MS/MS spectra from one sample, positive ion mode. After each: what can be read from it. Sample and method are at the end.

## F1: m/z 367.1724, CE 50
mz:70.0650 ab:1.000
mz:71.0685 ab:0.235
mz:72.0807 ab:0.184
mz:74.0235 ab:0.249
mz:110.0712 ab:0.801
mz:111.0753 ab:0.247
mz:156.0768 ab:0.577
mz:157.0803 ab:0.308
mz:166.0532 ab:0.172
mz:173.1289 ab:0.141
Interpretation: Ion C14H28N3O6S+, likely [M+H]+ of C14H27N3O6S; structure open. Likely class: Polypeptides. What was isolated is the M+1 isotope of that ion. (p = 0.92) The spectrum may be mixed. Retention time: 9.2 min.

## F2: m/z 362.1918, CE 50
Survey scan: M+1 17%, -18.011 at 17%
mz:56.0494 ab:0.376 C3H6N+
mz:74.0599 ab:1.000 C3H8NO+
mz:84.0443 ab:0.763 C4H6NO+
mz:86.0963 ab:0.593 C5H12N+
mz:101.0709 ab:0.253 C4H9N2O+
mz:102.0548 ab:0.355 C4H8NO2+
mz:140.0705 ab:0.564 C7H10NO2+
mz:168.0651 ab:0.172 C8H10NO3+
mz:197.1286 ab:0.188 C10H17N2O2+
mz:203.1026 ab:0.708 C8H15N2O4+
Interpretation: [M+H]+ of C15H27N3O7; a weak lead is Thr-Glu-Ile, CCC(C)C(NC(=O)C(CCC(=O)O)NC(=O)C(N)C(C)O)C(=O)O or something close to it. (p = 0.51). Retention time: 9.2 min.
Candidates for C15H27N3O7 [M+H]+, with the chance of each: Thr-Glu-Ile, CCC(C)C(NC(=O)C(CCC(=O)O)NC(=O)C(N)C(C)O)C(=O)O, p=17%; Thr-Ile-Glu, CCC(C)C(NC(=O)C(N)C(C)O)C(=O)NC(CCC(=O)O)C(=O)O, p=3%; something else, p=80%

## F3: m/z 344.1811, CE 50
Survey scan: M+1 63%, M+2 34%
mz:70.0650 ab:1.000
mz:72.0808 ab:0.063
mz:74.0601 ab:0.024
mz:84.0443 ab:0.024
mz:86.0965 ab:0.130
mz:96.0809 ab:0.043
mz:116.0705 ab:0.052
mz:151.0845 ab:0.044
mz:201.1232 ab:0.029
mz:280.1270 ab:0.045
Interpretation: Small ions: 116.0705 C5H10NO2+, 86.0965 C5H12N+, 72.0808 C4H10N+, 70.0650 C4H8N+. Commonly read as 70.0650 (proline immonium), though other structures fit. Retention time: 9.2 min.

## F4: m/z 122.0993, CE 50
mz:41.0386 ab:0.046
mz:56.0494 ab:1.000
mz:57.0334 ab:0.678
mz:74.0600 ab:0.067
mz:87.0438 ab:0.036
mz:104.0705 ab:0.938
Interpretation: Unassigned. The spectrum may be mixed. Retention time: 9.2 min.

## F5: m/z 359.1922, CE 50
mz:70.0651 ab:0.085 C4H8N+
mz:72.0807 ab:0.214 C4H10N+
mz:84.0807 ab:1.000 C5H10N+
mz:86.0599 ab:0.215 C4H8NO+
mz:86.0965 ab:0.124 C5H12N+
mz:129.1021 ab:0.532 C6H13N2O+
mz:130.0862 ab:0.027
mz:138.1281 ab:0.030
mz:183.1496 ab:0.052 C10H19N2O+
mz:189.0870 ab:0.102 C7H13N2O4+
Interpretation: Ion C15H27N4O6+, likely [M+H]+ of C15H26N4O6; structure open. (p = 0.71) The spectrum may be mixed. Retention time: 9.2 min.

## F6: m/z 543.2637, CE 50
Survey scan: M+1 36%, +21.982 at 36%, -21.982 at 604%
mz:70.0651 ab:1.000 C4H8N+
mz:84.0807 ab:0.235 C5H10N+
mz:86.0964 ab:0.381 C5H12N+
mz:100.9539 ab:0.232
mz:127.0873 ab:0.298 C6H11N2O+
mz:145.1633 ab:0.226
mz:250.0008 ab:0.229
Interpretation: [2M+Na]+ of C11H20N2O5; probably Leu-Glu, CC(C)CC(N)C(=O)NC(CCC(=O)O)C(=O)O or a near isomer. Likely class: Carboxylic acids and derivatives. Another ion of the same compound would help confirm this. (p = 0.76). Retention time: 9.2 min.

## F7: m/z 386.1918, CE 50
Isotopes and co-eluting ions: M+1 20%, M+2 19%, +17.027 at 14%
mz:70.0650 ab:1.000 C4H8N+
mz:71.0686 ab:0.099
mz:72.0807 ab:0.134 C4H10N+
mz:82.0650 ab:0.214 C5H8N+
mz:84.0808 ab:0.534 C5H10N+
mz:127.0869 ab:0.160 C6H11N2O+
mz:155.0818 ab:0.126 C7H11N2O2+
mz:180.1021 ab:0.128 C10H14NO2+
mz:181.1334 ab:0.098 C10H17N2O+
mz:187.1078 ab:0.193 C8H15N2O3+
Interpretation: Ion formula probably C17H28N3O7+. The call may need more than this one scan. (p = 0.64). Retention time: 9.2 min.

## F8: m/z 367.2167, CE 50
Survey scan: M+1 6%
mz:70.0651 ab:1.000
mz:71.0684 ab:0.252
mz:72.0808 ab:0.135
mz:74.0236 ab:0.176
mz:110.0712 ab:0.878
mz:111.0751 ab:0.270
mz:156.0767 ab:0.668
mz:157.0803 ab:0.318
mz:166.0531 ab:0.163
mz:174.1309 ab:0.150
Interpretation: [M+H]+ of C17H27N5O4; a weak lead is CCC(C)C(NC(=O)C1CCCN1)C(=O)NC(Cc1cnc[nH]1)C(=O)O or something close to it. What was isolated is the M+1 isotope of that ion. (p = 0.50). Retention time: 9.2 min.

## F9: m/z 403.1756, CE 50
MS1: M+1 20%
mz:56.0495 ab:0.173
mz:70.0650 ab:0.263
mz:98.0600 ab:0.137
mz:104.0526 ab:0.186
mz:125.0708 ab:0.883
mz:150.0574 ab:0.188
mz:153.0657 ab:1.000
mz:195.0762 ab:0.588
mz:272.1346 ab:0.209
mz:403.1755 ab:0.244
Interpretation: Candidate ion formulas, none certain: C23H23N4O3+, score 0.57; C15H27N6O5S+, score 0.43. The first would be C23H22N4O3 as [M+H]+. If C23H23N4O3+: peaks explained: 195.0762 C9H11N2O3+, 153.0657 C7H9N2O2+, 125.0708 C6H9N2O+, 98.0600 C5H8NO+, 70.0650 C4H8N+, 56.0495 C3H6N+. Retention time: 9.2 min.

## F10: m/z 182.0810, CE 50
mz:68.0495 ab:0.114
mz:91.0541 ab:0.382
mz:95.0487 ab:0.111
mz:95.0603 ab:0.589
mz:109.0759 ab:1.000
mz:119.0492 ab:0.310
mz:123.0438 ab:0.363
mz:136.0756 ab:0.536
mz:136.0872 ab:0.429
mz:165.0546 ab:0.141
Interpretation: Likely Tyrosine, NC(Cc1ccc(O)cc1)C(=O)O (C9H11NO3, [M+H]+). The spectrum may be mixed. Retention time: 9.2 min.

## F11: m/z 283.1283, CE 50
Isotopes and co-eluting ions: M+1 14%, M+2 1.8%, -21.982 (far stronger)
mz:56.0494 ab:0.245 C3H6N+
mz:58.0650 ab:0.054 C3H8N+
mz:74.0599 ab:1.000 C3H8NO+
mz:91.0542 ab:0.051 C7H7+
mz:110.0710 ab:0.109
mz:119.0491 ab:0.073 C8H7O+
mz:123.0440 ab:0.091 C7H7O2+
mz:136.0755 ab:0.364 C8H10NO+
mz:165.0544 ab:0.224 C9H9O3+
mz:182.0808 ab:0.193 C9H12NO3+
Interpretation: [M+H]+ of C13H18N2O5; probably Thr-Tyr, CC(O)C(N)C(=O)NC(Cc1ccc(O)cc1)C(=O)O or a near isomer. Likely class: Carboxylic acids and derivatives. (p = 0.74). Retention time: 9.3 min.
Candidates for C13H18N2O5 [M+H]+, with the chance of each: Thr-Tyr, CC(O)C(N)C(=O)NC(Cc1ccc(O)cc1)C(=O)O, p=74%; something else, p=26%

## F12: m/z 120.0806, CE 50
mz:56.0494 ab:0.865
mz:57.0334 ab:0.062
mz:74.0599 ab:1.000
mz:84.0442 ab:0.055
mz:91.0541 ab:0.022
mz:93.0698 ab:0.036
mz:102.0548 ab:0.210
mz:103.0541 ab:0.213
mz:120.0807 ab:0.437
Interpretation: Ion formula C8H10N+; adduct and structure open. May be an in-source fragment. The spectrum may be mixed. Retention time: 9.3 min.

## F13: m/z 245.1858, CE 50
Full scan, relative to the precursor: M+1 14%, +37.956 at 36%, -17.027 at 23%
mz:69.0698 ab:0.056 C5H9+
mz:70.0651 ab:0.179 C4H8N+
mz:86.0963 ab:1.000 C5H12N+
mz:120.0808 ab:0.024
Interpretation: [M+H]+ of C12H24N2O3; a weak lead is H-Leu-Ile-OH, CCC(C)C(NC(=O)C(N)CC(C)C)C(=O)O or something close to it. Likely class: Carboxylic acids and derivatives. (p = 0.58). Retention time: 9.3 min.

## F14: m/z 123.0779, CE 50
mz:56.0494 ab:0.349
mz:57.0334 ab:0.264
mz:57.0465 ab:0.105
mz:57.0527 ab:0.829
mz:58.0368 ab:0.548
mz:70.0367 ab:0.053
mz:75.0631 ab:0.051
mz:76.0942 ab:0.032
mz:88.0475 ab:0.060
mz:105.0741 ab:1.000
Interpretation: Small ions: 57.0334 C3H5O+, 56.0494 C3H6N+. The spectrum may be mixed. Retention time: 9.3 min.

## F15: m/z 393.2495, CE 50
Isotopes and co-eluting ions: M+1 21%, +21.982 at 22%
mz:55.0541 ab:0.045 C4H7+
mz:72.0806 ab:0.584 C4H10N+
mz:84.0806 ab:0.475 C5H10N+
mz:120.0807 ab:1.000 C8H10N+
mz:129.1022 ab:0.173 C6H13N2O+
mz:130.0861 ab:0.292 C6H12NO2+
mz:147.1125 ab:0.164 C6H15N2O2+
mz:219.1489 ab:0.086 C13H19N2O+
mz:233.8303 ab:0.035
mz:294.1808 ab:0.094 C15H24N3O3+ loss of C5H9NO
Interpretation: [M+H]+ of C20H32N4O4; a weak lead is valylphenylalanyllysine, CC(C)C(N)C(=O)NC(Cc1ccccc1)C(=O)NC(CCCCN)C(=O)O or something close to it. Likely class: Polypeptides. (p = 0.69). Retention time: 9.3 min.
Candidates for C20H32N4O4 [M+H]+, with the chance of each: valylphenylalanyllysine, CC(C)C(N)C(=O)NC(Cc1ccccc1)C(=O)NC(CCCCN)C(=O)O, p=69%; something else, p=31%

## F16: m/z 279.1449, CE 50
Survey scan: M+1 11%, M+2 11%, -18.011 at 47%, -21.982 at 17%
mz:56.0494 ab:0.607 C3H6N+
mz:61.0106 ab:0.391
mz:70.0651 ab:0.417 C4H8N+
mz:84.0444 ab:0.119 C4H6NO+
mz:95.0603 ab:0.293 C5H7N2+
mz:96.0807 ab:1.000 C6H10N+
mz:104.0529 ab:0.375
mz:120.0807 ab:0.183 C8H10N+
mz:124.0757 ab:0.538 C7H10NO+
mz:138.1027 ab:0.259 C7H12N3+
Interpretation: Ion formula probably C13H19N4O3+. (p = 0.63). Retention time: 9.3 min.
Candidates for C13H20N4O4 [M+H-H2O]+, with the chance of each: O=C(O)C(Cc1cnc[nH]1)NCCN1CCCC1C(=O)O, p=22%; something else, p=78%

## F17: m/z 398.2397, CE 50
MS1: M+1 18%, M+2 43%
mz:56.0494 ab:0.120 C3H6N+
mz:70.0650 ab:1.000 C4H8N+
mz:84.0809 ab:0.165 C5H10N+
mz:110.0711 ab:0.279 C5H8N3+
mz:110.0964 ab:0.102 C7H12N+
mz:127.0868 ab:0.167 C6H11N2O+
mz:244.1658 ab:0.138 C11H22N3O3+
mz:270.1812 ab:0.093 C13H24N3O3+
mz:327.2023 ab:0.122 C15H27N4O4+ loss of C3H5NO
mz:398.2387 ab:0.178 C18H32N5O5+ precursor
Interpretation: Ion C18H32N5O5+, likely [M+H]+ of C18H31N5O5; structure open. Likely class: Polypeptides. (p = 0.89). Retention time: 9.3 min.
Candidates for C18H31N5O5 [M+H]+, with the chance of each: NCCCCC(NC(=O)C1CCCN1C(=O)C1CCCN1C(=O)CN)C(=O)O (in silico), p=13%; NCCCCC(NC(=O)C1CCCN1C(=O)CNC(=O)C1CCCN1)C(=O)O (in silico), p=4%; something else, p=83%

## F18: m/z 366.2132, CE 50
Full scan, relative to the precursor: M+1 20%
mz:56.0494 ab:0.097 C3H6N+
mz:70.0651 ab:1.000 C4H8N+
mz:72.0807 ab:0.139 C4H10N+
mz:74.0236 ab:0.152 C2H4NO2+
mz:86.0964 ab:0.099 C5H12N+
mz:110.0712 ab:0.874 C5H8N3+
mz:156.0767 ab:0.905 C6H10N3O2+
mz:166.0529 ab:0.201 C11H6N2+•
mz:173.1284 ab:0.200 C8H17N2O2+
mz:183.1492 ab:0.137 C10H19N2O+
Interpretation: [M+H]+ of C17H27N5O4; a weak lead is CCC(C)C(NC(=O)C1CCCN1)C(=O)NC(Cc1cnc[nH]1)C(=O)O or something close to it. (p = 0.51). Retention time: 9.3 min.
Candidates for C17H27N5O4 [M+H]+, with the chance of each: CCC(C)C(NC(=O)C1CCCN1)C(=O)NC(Cc1cnc[nH]1)C(=O)O, p=18%; CC(C)CC(NC(=O)C1CCCN1)C(=O)NC(Cc1cnc[nH]1)C(=O)O, p=8%; something else, p=74%

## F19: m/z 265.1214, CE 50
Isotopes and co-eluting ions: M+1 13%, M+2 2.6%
mz:55.0542 ab:0.141 C4H7+
mz:56.0494 ab:0.199 C3H6N+
mz:72.0807 ab:1.000 C4H10N+
mz:74.0236 ab:0.495 C2H4NO2+
mz:75.0262 ab:0.147
mz:84.0443 ab:0.166 C4H6NO+
mz:130.0498 ab:0.222 C5H8NO3+
mz:149.0266 ab:0.095 C5H9O3S+
mz:166.0532 ab:0.572 C5H12NO3S+ loss of C5H9NO
mz:201.1235 ab:0.139 C9H17N2O3+ loss of CH4OS
Interpretation: [M+H]+ of C10H20N2O4S; a weak lead is CC(C)C(N)C(=O)NC(CC[S+](C)[O-])C(=O)O or something close to it. Likely class: Carboxylic acids and derivatives. (p = 0.65). Retention time: 9.3 min.
Candidates for C10H20N2O4S [M+H]+, with the chance of each: CC(C)C(N)C(=O)NC(CC[S+](C)[O-])C(=O)O, p=65%; something else, p=35%

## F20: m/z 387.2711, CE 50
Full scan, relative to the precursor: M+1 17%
mz:60.0556 ab:0.202
mz:70.0651 ab:0.658 C4H8N+
mz:72.0807 ab:0.855 C4H10N+
mz:86.0964 ab:1.000 C5H12N+
mz:116.0706 ab:0.205 C5H10NO2+
mz:158.0923 ab:0.177 C6H12N3O2+
mz:175.1189 ab:0.622 C6H15N4O2+
mz:185.1648 ab:0.307 C10H21N2O+
mz:257.1612 ab:0.117 C11H21N4O3+
mz:387.2716 ab:0.508 C17H35N6O4+ precursor
Interpretation: [M+H]+ of C17H34N6O4; a weak lead is VIR, CCC(C)C(NC(=O)C(N)C(C)C)C(=O)NC(CCCN=C(N)N)C(=O)O or something close to it. Likely class: Polypeptides. (p = 0.52). Retention time: 9.3 min.
Candidates for C17H34N6O4 [M+H]+, with the chance of each: VIR, CCC(C)C(NC(=O)C(N)C(C)C)C(=O)NC(CCCN=C(N)N)C(=O)O, p=18%; valylleucylarginine, CC(C)CC(NC(=O)C(N)C(C)C)C(=O)NC(CCCN=C(N)N)C(=O)O, p=10%; something else, p=72%

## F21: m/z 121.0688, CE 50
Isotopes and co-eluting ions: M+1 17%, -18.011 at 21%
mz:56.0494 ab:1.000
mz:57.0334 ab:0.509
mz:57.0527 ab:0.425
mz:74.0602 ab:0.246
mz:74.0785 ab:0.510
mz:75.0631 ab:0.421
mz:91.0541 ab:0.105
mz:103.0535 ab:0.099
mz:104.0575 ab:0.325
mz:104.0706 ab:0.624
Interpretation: Ion formula C4H10NO3+; adduct and structure open. What was isolated is the M+1 isotope of that ion. Retention time: 9.3 min.

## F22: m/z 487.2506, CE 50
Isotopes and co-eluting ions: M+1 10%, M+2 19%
mz:70.0651 ab:1.000 C4H8N+
mz:82.0650 ab:0.130 C5H8N+
mz:84.0443 ab:0.136 C4H6NO+
mz:86.0964 ab:0.104 C5H12N+
mz:96.0807 ab:0.625 C6H10N+
mz:110.0596 ab:0.095 C6H8NO+
mz:141.1023 ab:0.178 C7H13N2O+
mz:183.1241 ab:0.115 C8H15N4O+
mz:330.1776 ab:0.174 C13H24N5O5+
mz:443.2626 ab:0.168
Interpretation: [2M+H]+ of C10H17N3O4; a weak lead is Pro-Gln, NC(=O)CCC(NC(=O)C1CCCN1)C(=O)O or something close to it. Likely class: Carboxylic acids and derivatives. Another ion of the same compound would help confirm this. (p = 0.63). Retention time: 9.3 min.

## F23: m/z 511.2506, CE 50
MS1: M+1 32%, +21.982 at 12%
mz:70.0651 ab:1.000 C4H8N+
mz:72.0808 ab:0.068 C4H10N+
mz:86.0602 ab:0.140 C4H8NO+
mz:110.0711 ab:0.050 C5H8N3+
mz:127.0866 ab:0.425 C6H11N2O+
mz:136.0759 ab:0.205 C8H10NO+
mz:155.0813 ab:0.189 C7H11N2O2+
mz:171.0769 ab:0.064 C7H11N2O3+
mz:173.1286 ab:0.070 C8H17N2O2+
mz:187.1076 ab:0.100 C8H15N2O3+
Interpretation: [M+H]+ of C22H34N6O8; a weak lead is CC(NC(=O)C1CCCN1C(=O)CNC(=O)C1CC(O)CN1C(=O)C1CCCN1C(=O)CN)C(=O)O or something close to it. Likely class: Polypeptides. (p = 0.51). Retention time: 9.3 min.
Candidates for C22H34N6O8 [M+H]+, with the chance of each: CC(NC(=O)C1CCCN1C(=O)CNC(=O)C1CC(O)CN1C(=O)C1CCCN1C(=O)CN)C(=O)O, p=51%; something else, p=49%

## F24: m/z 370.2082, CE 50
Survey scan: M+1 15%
mz:83.0604 ab:0.074 C4H7N2+
mz:95.0608 ab:0.080 C5H7N2+
mz:110.0712 ab:1.000 C5H8N3+
mz:122.0714 ab:0.207 C6H8N3+
mz:166.0619 ab:0.076
mz:167.0931 ab:0.121 C7H11N4O+
mz:195.0880 ab:0.134 C8H11N4O2+
mz:222.0872 ab:0.104 C10H12N3O3+
mz:239.1143 ab:0.180 C10H15N4O3+
mz:269.1611 ab:0.123 C12H21N4O3+
Interpretation: [M+H]+ of C16H27N5O5; a weak lead is CCC(C)C(NC(=O)C(Cc1cnc[nH]1)NC(=O)C(N)C(C)O)C(=O)O or something close to it. Likely class: Polypeptides. (p = 0.51). Retention time: 9.3 min.

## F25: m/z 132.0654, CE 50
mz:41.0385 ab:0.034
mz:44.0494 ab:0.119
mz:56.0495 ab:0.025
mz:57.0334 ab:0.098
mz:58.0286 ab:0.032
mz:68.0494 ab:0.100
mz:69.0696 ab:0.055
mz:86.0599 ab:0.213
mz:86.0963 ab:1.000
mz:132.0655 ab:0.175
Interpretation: Ion formula C5H10NO3+; adduct and structure open. Some main peaks are unassigned, so the spectrum may be mixed. The spectrum may be mixed. Retention time: 9.3 min.

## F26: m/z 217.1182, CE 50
mz:70.0650 ab:1.000 C4H8N+
mz:72.0807 ab:0.310 C4H10N+
mz:84.0806 ab:0.219 C5H10N+
mz:85.0395 ab:0.212 C3H5N2O+
mz:85.0838 ab:0.182
mz:86.0432 ab:0.083
mz:115.0507 ab:0.106 C4H7N2O2+
mz:116.0541 ab:0.077
mz:170.1016 ab:0.096
mz:200.1111 ab:0.457
Interpretation: Ion C9H17N2O4+, likely [M+H]+ of C9H16N2O4; structure open. Likely class: Carboxylic acids and derivatives. (p = 0.85) The spectrum may be mixed. Retention time: 9.3 min.

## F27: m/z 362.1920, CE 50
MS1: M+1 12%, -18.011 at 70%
mz:56.0495 ab:0.238 C3H6N+
mz:70.0652 ab:0.220 C4H8N+
mz:74.0600 ab:0.917 C3H8NO+
mz:84.0444 ab:0.459 C4H6NO+
mz:84.0810 ab:0.222 C5H10N+
mz:86.0963 ab:1.000 C5H12N+
mz:102.0548 ab:0.131 C4H8NO2+
mz:140.0709 ab:0.297 C7H10NO2+
mz:197.1277 ab:0.153 C10H17N2O2+
mz:203.1024 ab:0.396 C8H15N2O4+
Interpretation: [M+H]+ of C15H27N3O7; a weak lead is Thr-Glu-Ile, CCC(C)C(NC(=O)C(CCC(=O)O)NC(=O)C(N)C(C)O)C(=O)O or something close to it. Likely class: Polypeptides. (p = 0.51). Retention time: 9.3 min.

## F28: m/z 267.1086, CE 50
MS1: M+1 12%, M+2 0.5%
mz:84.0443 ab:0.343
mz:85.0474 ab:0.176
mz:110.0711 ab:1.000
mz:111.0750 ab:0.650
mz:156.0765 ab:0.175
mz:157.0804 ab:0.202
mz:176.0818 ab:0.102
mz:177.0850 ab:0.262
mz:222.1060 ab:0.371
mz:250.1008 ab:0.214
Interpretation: Ion C11H15N4O4+, likely [M+H]+ of C11H14N4O4; structure open. Retention time: 9.3 min.

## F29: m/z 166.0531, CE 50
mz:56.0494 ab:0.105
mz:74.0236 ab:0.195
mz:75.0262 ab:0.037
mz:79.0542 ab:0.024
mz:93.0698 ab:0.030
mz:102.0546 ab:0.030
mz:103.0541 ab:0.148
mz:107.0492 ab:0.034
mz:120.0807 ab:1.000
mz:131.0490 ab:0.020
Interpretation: Ion formula probably C5H12NO3S+. A better scan would help confirm this. Some main peaks are unassigned, so the spectrum may be mixed. The spectrum may be mixed. Retention time: 9.3 min.

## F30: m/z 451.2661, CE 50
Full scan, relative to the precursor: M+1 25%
mz:60.0557 ab:0.100
mz:70.0650 ab:1.000 C4H8N+
mz:71.0492 ab:0.066 C4H7O+
mz:112.0870 ab:0.185 C5H10N3+
mz:136.0756 ab:0.267 C8H10NO+
mz:275.1503 ab:0.118 C14H19N4O2+
mz:321.1560 ab:0.084 C15H21N4O4+
mz:338.1823 ab:0.173 C15H24N5O4+
mz:434.2392 ab:0.072 C21H32N5O5+ loss of NH3
mz:451.2659 ab:0.140 C21H35N6O5+ precursor
Interpretation: [M+H]+ of C21H34N6O5; a weak lead is Arg-Tyr-Ile, CCC(C)C(NC(=O)C(Cc1ccc(O)cc1)NC(=O)C(N)CCCN=C(N)N)C(=O)O or something close to it. Likely class: Polypeptides. (p = 0.52). Retention time: 9.3 min.

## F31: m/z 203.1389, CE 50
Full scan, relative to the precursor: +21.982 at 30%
mz:70.9475 ab:0.166
mz:72.0807 ab:0.186 C4H10N+
mz:84.0811 ab:0.352 C5H10N+
mz:86.0964 ab:1.000 C5H12N+
mz:110.9968 ab:0.162
mz:112.0752 ab:0.213 C6H10NO+ loss of C3H9NO2
mz:132.1022 ab:0.232 C6H14NO2+ loss of C3H5NO
mz:184.1992 ab:0.164
mz:193.8828 ab:0.157
Interpretation: Ion C9H19N2O3+, likely [M+H]+ of C9H18N2O3; structure open. Likely class: Carboxylic acids and derivatives. (p = 0.89). Retention time: 9.3 min.
Candidates for C9H18N2O3 [M+H]+, with the chance of each: Ala-Ile, CCC(C)C(NC(=O)C(C)N)C(=O)O, p=20%; Leu-ala, CC(C)CC(N)C(=O)NC(C)C(=O)O, p=6%; Ala-Leu, CC(C)CC(NC(=O)C(C)N)C(=O)O, p=4%; something else, p=70%

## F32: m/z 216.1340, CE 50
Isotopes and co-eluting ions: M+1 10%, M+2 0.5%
mz:70.0650 ab:1.000 C4H8N+
mz:72.0807 ab:0.437 C4H10N+
mz:84.0807 ab:0.275 C5H10N+
mz:85.0395 ab:0.323 C3H5N2O+
mz:85.0840 ab:0.291
mz:86.0428 ab:0.166
mz:115.0505 ab:0.167 C4H7N2O2+
mz:116.0537 ab:0.138
mz:172.1165 ab:0.133
mz:200.1111 ab:0.798
Interpretation: Ion formula probably C9H18N3O3+. (p = 0.87). Retention time: 9.3 min.

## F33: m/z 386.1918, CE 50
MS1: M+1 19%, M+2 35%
mz:70.0650 ab:1.000 C4H8N+
mz:72.0809 ab:0.111 C4H10N+
mz:82.0650 ab:0.242 C5H8N+
mz:84.0807 ab:0.555 C5H10N+
mz:115.0866 ab:0.085 C5H11N2O+
mz:127.0869 ab:0.171 C6H11N2O+
mz:155.0818 ab:0.134 C7H11N2O2+
mz:180.1025 ab:0.101 C10H14NO2+
mz:181.1337 ab:0.157 C10H17N2O+
mz:187.1077 ab:0.212 C8H15N2O3+
Interpretation: Ion formula probably C17H28N3O7+. The call may need more than this one scan. (p = 0.64). Retention time: 9.3 min.

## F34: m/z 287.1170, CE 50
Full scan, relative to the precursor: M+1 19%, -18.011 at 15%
mz:70.0651 ab:0.091 C4H8N+
mz:83.0603 ab:0.134 C4H7N2+
mz:84.0443 ab:0.129 C4H6NO+
mz:85.0479 ab:0.063
mz:93.0448 ab:0.069 C5H5N2+
mz:98.0601 ab:0.090 C5H8NO+
mz:110.0711 ab:1.000 C5H8N3+
mz:182.1005 ab:0.225 C10H16NS+
mz:210.0957 ab:0.161
mz:228.1057 ab:0.191
Interpretation: Ion C11H19N4O3S+, likely [M+H]+ of C11H18N4O3S; structure open. Likely class: Carboxylic acids and derivatives. (p = 0.76). Retention time: 9.3 min.
Candidates for C11H18N4O3S [M+H]+, with the chance of each: Histidylmethionine, CSCCC(NC(=O)C(N)Cc1c[nH]cn1)C(=O)O, p=34%; something else, p=66%

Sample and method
Species: Escherichia coli
MS platform: Thermo Orbitrap Exploris 240
Run details: material: culture supernatant; strain: clinical isolate; time: 4 h; dose: 4x MIC
Project: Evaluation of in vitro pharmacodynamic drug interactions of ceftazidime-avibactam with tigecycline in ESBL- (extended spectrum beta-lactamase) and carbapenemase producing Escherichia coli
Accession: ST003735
